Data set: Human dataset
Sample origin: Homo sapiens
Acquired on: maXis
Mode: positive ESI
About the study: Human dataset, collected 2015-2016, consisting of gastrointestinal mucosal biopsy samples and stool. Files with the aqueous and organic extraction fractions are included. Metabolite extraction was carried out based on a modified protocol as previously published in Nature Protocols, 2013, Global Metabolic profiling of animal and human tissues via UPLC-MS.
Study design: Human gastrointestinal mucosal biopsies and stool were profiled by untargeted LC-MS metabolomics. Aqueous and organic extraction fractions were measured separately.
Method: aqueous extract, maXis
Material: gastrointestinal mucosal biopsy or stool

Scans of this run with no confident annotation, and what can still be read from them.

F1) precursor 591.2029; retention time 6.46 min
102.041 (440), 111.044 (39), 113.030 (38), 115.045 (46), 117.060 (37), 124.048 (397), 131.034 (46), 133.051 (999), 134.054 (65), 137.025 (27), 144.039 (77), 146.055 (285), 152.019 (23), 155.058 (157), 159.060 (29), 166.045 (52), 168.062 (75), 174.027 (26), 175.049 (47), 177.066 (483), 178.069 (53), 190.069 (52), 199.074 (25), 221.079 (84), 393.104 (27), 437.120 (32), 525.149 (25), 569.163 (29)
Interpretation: Tentative formulas, best first: C32H30F3N4O2S+ (score 0.14, explains 100%).

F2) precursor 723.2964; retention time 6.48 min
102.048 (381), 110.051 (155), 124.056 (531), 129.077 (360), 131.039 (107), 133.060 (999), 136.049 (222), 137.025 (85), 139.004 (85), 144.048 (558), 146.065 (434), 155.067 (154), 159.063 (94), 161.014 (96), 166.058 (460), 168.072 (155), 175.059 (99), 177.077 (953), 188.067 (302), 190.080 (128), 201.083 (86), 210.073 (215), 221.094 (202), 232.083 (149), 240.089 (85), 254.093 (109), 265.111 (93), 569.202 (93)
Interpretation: Unknown.

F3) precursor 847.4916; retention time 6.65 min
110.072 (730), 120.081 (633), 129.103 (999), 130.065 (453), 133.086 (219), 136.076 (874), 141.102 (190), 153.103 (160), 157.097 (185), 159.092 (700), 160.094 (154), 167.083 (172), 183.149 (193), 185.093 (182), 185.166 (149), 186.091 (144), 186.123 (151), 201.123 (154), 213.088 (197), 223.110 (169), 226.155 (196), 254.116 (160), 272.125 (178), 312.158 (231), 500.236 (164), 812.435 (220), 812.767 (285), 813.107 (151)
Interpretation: Fragments with one fitting formula: 153.103 C8H13N2O+, 136.076 C8H10NO+, 130.065 C9H8N+, 129.103 C6H13N2O+, 120.081 C8H10N+. Often a marker: 136.076 (tyrosine immonium), 130.065 (indole methylene), 120.081 (phenylalanine immonium); isomers are possible.
